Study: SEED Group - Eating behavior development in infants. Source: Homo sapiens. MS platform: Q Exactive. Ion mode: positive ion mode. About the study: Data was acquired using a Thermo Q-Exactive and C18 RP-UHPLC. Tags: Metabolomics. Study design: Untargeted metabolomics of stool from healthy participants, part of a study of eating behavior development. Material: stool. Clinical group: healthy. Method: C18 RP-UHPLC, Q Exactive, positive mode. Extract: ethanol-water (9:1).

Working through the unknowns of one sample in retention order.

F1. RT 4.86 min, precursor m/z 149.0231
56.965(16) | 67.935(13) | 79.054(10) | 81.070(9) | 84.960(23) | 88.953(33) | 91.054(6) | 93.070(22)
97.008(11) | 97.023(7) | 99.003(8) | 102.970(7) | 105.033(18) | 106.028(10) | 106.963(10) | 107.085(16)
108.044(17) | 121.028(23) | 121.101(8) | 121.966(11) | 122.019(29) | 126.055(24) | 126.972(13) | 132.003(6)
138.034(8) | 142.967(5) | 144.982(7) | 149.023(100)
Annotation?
Ion formula C8H5O3+; adduct and structure open. A better scan would help confirm this. Much of the strong signal is not assigned to this ion.

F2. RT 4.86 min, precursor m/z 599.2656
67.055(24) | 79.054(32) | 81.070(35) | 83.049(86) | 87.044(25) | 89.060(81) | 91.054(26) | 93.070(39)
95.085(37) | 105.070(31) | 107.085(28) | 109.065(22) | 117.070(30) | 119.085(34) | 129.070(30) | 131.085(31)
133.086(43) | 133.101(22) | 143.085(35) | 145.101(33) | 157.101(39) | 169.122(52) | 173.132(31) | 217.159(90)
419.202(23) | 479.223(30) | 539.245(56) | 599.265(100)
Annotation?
Ion formula probably C27H44NaO13+. This ion alone may not settle the call.

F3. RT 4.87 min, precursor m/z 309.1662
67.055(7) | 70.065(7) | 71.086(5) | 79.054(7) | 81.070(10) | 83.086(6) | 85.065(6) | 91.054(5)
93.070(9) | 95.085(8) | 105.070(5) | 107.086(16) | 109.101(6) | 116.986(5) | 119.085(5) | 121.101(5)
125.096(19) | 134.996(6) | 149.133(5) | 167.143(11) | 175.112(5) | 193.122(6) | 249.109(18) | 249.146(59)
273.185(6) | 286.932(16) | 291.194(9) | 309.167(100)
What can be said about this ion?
Mass differences fit C2H4O2 to 249.146. Low-mass fragments fit 107.086 C8H11+, 93.070 C7H9+, 81.070 C6H9+.

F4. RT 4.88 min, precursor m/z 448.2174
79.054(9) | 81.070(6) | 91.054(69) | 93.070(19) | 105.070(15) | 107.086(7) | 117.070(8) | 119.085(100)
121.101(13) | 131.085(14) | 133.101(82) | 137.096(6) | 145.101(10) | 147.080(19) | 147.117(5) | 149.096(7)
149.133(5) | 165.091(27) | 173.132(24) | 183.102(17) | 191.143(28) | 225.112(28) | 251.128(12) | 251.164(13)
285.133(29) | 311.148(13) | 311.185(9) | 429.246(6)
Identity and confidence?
Likely formula C20H30O10 ([M+NH4]+, ion C20H34NO10+).
Candidates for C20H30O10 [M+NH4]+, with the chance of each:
- CC(=O)OC(C)CC(CC(CC1CC(OC(C)=O)CC(=O)O1)OC(C)=O)OC(C)=O (29%)
- CC(=O)OCC1C(COC(C)=O)C(COC(C)=O)C(COC(C)=O)C1COC(C)=O (3%)
- not listed (68%)

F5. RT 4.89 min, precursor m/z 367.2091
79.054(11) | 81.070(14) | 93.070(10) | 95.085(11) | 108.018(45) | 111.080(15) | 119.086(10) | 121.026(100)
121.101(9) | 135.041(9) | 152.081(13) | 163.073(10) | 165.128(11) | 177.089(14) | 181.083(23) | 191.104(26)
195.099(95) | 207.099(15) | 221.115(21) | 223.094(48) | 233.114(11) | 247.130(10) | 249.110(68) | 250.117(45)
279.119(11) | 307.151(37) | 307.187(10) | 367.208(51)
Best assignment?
Ion formula probably C18H32NaO6+. A better scan would help confirm this.

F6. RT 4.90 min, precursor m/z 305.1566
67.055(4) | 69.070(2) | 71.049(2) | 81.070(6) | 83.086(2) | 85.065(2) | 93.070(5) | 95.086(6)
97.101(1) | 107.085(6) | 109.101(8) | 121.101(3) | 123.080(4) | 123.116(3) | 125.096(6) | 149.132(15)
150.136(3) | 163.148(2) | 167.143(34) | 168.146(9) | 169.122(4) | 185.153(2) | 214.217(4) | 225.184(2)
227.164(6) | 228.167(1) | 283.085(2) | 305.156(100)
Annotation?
Tentatively Hexaethylene glycol, OCCOCCOCCOCCOCCOCCO (C12H26O7, [M+Na]+). This ion alone may not settle the call.

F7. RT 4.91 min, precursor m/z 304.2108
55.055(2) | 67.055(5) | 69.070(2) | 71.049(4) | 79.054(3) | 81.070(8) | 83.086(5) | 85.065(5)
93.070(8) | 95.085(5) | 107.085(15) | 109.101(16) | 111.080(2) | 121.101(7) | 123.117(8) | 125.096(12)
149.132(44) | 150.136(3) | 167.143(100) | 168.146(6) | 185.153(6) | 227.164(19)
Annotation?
Likely formula C15H26O5 ([M+NH4]+, ion C15H30NO5+).

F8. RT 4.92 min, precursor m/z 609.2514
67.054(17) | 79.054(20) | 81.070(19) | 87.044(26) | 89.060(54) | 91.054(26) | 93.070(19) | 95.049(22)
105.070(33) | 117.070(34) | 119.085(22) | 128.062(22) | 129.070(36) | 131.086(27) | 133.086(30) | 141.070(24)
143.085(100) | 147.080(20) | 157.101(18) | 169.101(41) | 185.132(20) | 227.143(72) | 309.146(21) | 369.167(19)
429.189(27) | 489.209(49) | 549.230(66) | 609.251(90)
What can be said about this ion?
Likely formula C28H42O13 ([M+Na]+, ion C28H42NaO13+).

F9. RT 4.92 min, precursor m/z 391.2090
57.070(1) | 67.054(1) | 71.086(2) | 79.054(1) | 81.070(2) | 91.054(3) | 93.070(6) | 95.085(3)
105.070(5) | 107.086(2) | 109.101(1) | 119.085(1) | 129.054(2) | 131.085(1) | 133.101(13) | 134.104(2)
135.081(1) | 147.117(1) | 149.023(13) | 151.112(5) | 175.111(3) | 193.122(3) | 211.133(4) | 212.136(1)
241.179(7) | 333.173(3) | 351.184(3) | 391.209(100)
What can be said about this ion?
Ion formula probably C20H32NaO6+. A better scan would help confirm this.

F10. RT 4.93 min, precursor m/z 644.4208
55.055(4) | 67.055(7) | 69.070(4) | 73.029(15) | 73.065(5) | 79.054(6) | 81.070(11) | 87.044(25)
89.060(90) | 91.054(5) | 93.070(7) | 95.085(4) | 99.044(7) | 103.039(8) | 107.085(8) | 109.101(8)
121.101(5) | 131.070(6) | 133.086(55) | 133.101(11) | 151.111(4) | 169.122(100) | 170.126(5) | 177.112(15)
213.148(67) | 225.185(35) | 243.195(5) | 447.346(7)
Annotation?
Peaks explained: 225.185 C14H25O2+, 213.148 C12H21O3+, 169.122 C10H17O2+, 89.060 C4H9O2+, 87.044 C4H7O2+, 73.029 C3H5O2+. Likely formula C30H58O13 ([M+NH4]+, ion C30H62NO13+).

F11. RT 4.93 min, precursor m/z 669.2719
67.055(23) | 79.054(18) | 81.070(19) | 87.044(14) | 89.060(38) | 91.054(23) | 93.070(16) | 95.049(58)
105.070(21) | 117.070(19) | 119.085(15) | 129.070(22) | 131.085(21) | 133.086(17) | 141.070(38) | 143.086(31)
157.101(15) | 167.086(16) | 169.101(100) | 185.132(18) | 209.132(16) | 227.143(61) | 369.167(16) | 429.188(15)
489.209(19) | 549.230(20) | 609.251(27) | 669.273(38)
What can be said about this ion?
Formula candidates: C32H45O15+ (100% of fragment height). Mass differences fit C2H4O2 to 609.251, C6H12O6 to 489.209. Low-mass fragments fit 169.101 C13H13+, 141.070 C11H9+, 89.060 C4H9O2+.

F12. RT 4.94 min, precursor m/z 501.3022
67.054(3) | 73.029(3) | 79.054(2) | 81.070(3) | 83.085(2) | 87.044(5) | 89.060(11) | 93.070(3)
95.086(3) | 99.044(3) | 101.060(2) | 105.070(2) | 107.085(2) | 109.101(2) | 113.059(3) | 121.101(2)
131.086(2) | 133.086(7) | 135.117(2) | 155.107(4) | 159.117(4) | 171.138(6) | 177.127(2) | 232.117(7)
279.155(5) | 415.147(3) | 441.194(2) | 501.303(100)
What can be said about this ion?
Low-mass fragments fit 159.117 C12H15+, 89.060 C4H9O2+, 87.044 C4H7O2+.

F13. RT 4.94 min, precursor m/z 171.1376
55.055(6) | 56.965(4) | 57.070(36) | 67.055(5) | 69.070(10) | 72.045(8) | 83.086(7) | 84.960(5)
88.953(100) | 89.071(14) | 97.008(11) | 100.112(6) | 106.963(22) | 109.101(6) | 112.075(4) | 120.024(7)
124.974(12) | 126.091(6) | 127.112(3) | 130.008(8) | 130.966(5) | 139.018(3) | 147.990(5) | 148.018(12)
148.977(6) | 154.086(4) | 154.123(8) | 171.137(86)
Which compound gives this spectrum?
Ion formula C10H19O2+; adduct and structure open. Possibly formed in the source. Much of the strong signal is not assigned to this ion.

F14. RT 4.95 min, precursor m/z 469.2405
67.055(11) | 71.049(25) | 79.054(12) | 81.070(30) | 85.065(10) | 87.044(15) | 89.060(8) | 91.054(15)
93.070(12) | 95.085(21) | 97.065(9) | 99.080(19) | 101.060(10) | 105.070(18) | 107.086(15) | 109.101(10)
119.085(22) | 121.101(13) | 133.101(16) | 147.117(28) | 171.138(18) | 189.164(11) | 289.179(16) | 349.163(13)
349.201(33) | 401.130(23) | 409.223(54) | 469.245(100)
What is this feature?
Formula candidates: C24H37O9+ (95% of fragment height). Mass differences fit C6H12O6 to 289.179. Low-mass fragments fit 147.117 C11H15+, 81.070 C6H9+, 71.049 C4H7O+.

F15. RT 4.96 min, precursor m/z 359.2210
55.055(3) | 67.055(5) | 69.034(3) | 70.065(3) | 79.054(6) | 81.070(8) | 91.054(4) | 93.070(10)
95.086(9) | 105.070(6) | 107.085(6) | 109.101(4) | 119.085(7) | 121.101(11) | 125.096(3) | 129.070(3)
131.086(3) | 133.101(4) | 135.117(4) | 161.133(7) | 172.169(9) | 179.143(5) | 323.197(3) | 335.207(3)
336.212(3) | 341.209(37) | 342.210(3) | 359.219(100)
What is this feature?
Ion formula C22H31O4+; adduct and structure open.
Candidates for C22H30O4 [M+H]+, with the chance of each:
- delta(9)-Tetrahydrocannabinolic acid, CCCCCc1cc2c(c(O)c1C(=O)O)C1C=C(C)CCC1C(C)(C)O2 (12%)
- not listed (88%)

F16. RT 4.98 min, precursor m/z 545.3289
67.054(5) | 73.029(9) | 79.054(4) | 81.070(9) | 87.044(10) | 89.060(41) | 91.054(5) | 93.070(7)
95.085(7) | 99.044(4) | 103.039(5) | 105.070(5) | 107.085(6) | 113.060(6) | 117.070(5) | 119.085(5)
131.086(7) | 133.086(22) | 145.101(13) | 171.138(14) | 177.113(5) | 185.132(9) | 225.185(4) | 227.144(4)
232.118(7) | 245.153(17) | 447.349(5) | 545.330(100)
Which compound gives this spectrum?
Formula candidates: C28H49O10+ (92% of fragment height). Low-mass fragments fit 145.101 C11H13+, 89.060 C4H9O2+, 87.044 C4H7O2+.

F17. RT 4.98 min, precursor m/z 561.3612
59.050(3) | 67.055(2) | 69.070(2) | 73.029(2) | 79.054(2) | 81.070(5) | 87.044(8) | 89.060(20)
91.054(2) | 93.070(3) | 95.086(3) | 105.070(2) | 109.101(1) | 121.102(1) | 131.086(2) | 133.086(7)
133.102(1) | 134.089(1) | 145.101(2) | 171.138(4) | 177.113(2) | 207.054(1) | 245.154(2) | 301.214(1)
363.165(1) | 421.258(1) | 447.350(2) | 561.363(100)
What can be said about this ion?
Likely formula C27H54O10 ([M+Na]+, ion C27H54NaO10+). This ion alone may not settle the call.

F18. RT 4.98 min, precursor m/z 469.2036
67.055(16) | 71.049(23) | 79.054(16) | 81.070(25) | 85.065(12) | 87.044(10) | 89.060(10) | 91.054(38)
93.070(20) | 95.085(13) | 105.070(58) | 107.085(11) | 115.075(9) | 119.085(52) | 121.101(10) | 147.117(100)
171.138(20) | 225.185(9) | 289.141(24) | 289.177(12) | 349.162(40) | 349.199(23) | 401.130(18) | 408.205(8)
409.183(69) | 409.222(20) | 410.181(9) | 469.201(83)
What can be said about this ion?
Likely formula C21H34O10 ([M+Na]+, ion C21H34NaO10+). Class: Carboxylic acids and derivatives.

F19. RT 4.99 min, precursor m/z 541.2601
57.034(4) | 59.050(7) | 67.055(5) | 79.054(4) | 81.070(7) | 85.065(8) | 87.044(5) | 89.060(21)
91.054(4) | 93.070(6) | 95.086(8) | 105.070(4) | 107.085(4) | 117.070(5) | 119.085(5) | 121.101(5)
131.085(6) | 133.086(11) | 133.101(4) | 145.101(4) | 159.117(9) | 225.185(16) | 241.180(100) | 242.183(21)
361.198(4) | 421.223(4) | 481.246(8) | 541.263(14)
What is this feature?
Ion formula probably C27H41O11+. A better scan would help confirm this.
